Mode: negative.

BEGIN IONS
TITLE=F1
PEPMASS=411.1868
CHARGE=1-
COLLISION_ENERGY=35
124.9993 2
161.0335 17
233.1783 6
241.0938 10 C8H17O8- (loss of C9H14O3)
279.1243 100 C15H19O5- (loss of C2H12O6)
293.1545 4
END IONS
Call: Tentative composition C17H31O11-. This scan alone may not settle the call. Observed at 2320 s.

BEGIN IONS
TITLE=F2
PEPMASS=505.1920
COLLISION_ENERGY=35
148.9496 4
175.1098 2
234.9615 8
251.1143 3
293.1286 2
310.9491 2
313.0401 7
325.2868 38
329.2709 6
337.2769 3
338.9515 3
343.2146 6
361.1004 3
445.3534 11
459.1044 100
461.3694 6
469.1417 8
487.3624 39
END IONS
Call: Tentative composition C22H33O13-. This scan alone may not settle the call. Some main peaks are unassigned, so the spectrum may be mixed. Observed at 2346 s.

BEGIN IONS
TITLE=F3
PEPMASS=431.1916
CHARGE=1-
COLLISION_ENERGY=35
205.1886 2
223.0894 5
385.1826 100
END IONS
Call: Tentative composition C20H31O10-. This scan alone may not settle the call. Observed at 2337 s.

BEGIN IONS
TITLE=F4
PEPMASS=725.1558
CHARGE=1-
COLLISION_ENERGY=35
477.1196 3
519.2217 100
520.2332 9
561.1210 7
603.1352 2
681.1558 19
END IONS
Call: Tentative composition C31H33O20-. This scan alone may not settle the call. Some main peaks are unassigned, so the spectrum may be mixed. Observed at 2308 s.

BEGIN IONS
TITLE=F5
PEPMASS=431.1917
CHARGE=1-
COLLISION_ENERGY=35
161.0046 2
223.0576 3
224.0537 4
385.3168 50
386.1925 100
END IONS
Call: Tentative composition C20H31O10-. This scan alone may not settle the call. Observed at 2326 s.

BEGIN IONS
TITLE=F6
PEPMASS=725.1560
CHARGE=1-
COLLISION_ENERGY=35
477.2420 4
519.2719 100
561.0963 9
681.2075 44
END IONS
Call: Tentative composition C31H33O20-. This scan alone may not settle the call. Some main peaks are unassigned, so the spectrum may be mixed. Observed at 2321 s.

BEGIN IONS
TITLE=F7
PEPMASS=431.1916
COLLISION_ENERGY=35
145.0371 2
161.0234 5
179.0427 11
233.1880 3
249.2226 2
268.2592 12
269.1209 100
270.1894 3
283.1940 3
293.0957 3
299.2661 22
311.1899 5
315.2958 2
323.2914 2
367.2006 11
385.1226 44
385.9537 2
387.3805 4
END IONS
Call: Tentative composition C20H31O10-. This scan alone may not settle the call. Observed at 2314 s.

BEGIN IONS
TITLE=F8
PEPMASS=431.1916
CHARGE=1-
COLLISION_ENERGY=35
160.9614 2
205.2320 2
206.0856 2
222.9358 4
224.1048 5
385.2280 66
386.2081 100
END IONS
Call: Tentative composition C20H31O10-. This scan alone may not settle the call. Some main peaks are unassigned, so the spectrum may be mixed. Observed at 2328 s.

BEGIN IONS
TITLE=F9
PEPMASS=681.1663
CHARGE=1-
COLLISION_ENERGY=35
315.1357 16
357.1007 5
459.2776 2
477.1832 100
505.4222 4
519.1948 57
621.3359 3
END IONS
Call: Tentative composition C30H33O18-. This scan alone may not settle the call. Some main peaks are unassigned, so the spectrum may be mixed. Observed at 2354 s.

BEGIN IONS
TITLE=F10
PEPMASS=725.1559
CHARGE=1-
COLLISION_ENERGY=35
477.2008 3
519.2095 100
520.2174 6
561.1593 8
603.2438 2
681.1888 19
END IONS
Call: Tentative composition C31H33O20-. This scan alone may not settle the call. Some main peaks are unassigned, so the spectrum may be mixed. Observed at 2306 s.

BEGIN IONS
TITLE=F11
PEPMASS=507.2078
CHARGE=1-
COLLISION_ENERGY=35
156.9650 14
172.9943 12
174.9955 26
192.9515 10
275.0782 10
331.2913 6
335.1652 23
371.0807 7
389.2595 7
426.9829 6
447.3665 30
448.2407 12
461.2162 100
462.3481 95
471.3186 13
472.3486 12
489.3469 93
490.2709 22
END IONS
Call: Tentative composition C22H35O13-. This scan alone may not settle the call. Some main peaks are unassigned, so the spectrum may be mixed. Observed at 2344 s.

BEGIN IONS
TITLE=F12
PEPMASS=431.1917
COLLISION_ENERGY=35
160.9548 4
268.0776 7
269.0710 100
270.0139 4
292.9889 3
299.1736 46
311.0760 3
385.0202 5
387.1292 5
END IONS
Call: Tentative composition C20H31O10-. This scan alone may not settle the call. Some main peaks are unassigned, so the spectrum may be mixed. Observed at 2312 s.

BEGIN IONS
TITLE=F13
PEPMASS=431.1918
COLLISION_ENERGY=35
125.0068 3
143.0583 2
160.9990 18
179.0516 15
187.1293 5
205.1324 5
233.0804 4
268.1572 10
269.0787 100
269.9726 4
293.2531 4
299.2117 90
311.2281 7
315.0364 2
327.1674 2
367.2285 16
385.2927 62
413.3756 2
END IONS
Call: Tentative composition C20H31O10-. This scan alone may not settle the call. Some main peaks are unassigned, so the spectrum may be mixed. Observed at 2310 s.

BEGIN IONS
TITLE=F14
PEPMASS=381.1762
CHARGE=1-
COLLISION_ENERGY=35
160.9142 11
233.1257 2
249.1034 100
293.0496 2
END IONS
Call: Formula candidates: C17H25N4O6- 0.08. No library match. Observed at 2328 s.

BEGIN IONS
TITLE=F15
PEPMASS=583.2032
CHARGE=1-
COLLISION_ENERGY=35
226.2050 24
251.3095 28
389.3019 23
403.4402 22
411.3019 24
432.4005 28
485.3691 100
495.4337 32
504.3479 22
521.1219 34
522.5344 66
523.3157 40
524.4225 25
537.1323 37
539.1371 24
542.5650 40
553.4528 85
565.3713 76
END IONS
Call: Tentative composition C27H35O14-. Some main peaks are unassigned, so the spectrum may be mixed. Observed at 2305 s.

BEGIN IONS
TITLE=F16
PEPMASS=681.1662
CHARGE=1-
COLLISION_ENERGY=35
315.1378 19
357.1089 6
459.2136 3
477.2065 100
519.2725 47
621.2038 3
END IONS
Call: Tentative composition C30H33O18-. This scan alone may not settle the call. Some main peaks are unassigned, so the spectrum may be mixed. Observed at 2358 s.

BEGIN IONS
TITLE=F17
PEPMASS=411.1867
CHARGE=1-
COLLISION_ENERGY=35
161.0376 12
233.0076 6
241.0065 10
279.1447 100 C12H23O7- (loss of C5H8O4)
293.1636 5
END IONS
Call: Tentative composition C17H31O11-. Observed at 2321 s.

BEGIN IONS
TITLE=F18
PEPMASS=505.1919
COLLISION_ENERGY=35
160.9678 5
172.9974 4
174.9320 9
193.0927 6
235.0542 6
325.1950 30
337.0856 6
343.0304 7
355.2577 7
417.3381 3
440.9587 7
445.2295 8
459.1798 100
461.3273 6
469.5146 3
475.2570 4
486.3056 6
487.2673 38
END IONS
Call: Tentative composition C22H33O13-. Observed at 2350 s.

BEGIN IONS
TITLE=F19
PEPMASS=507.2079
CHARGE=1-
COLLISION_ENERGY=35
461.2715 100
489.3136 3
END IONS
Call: Tentative composition C22H35O13-. This scan alone may not settle the call. Some main peaks are unassigned, so the spectrum may be mixed. Observed at 2357 s.

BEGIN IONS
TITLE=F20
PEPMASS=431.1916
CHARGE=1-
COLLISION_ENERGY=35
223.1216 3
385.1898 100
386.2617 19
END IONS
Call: Tentative composition C20H31O10-. This scan alone may not settle the call. Observed at 2329 s.

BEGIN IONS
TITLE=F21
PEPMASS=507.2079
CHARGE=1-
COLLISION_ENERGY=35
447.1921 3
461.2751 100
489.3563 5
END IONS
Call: Tentative composition C22H35O13-. This scan alone may not settle the call. Some main peaks are unassigned, so the spectrum may be mixed. Observed at 2359 s.

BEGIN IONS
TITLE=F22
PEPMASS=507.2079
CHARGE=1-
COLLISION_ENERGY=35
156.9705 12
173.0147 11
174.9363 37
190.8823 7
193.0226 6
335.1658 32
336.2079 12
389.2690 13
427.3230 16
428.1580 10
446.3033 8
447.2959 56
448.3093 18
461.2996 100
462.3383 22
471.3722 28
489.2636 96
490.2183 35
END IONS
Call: Tentative composition C22H35O13-. This scan alone may not settle the call. Some main peaks are unassigned, so the spectrum may be mixed. Observed at 2342 s.

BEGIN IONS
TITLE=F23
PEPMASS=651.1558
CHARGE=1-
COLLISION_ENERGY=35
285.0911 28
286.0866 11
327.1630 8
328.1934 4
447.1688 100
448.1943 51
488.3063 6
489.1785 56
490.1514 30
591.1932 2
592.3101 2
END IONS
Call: Formula candidates: C23H32N4O16P- 0.15. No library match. Observed at 2344 s.

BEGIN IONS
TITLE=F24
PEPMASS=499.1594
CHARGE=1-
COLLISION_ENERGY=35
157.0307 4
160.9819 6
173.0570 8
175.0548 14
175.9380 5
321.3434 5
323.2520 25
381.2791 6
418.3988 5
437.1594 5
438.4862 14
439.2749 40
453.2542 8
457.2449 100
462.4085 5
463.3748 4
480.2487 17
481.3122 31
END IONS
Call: Neutral losses: C12H20O10 to 175.0548. Formula: undetermined. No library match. Observed at 2345 s.

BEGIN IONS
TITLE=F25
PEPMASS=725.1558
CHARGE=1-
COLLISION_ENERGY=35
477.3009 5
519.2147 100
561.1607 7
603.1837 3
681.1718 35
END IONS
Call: Tentative composition C31H33O20-. This scan alone may not settle the call. Some main peaks are unassigned, so the spectrum may be mixed. Observed at 2322 s.

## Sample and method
Listed for the study as a whole: Petroselinum crispum, blank sample
MS platform: LTQ-FT (Thermo Fisher Scientific)
This injection: tissue: shoot; treatment: cultivation shelf grown, 15N labeled; cultivar: Paramount; organism: Petroselinum crispum
Project: LC-MS analysis of parsley
Repository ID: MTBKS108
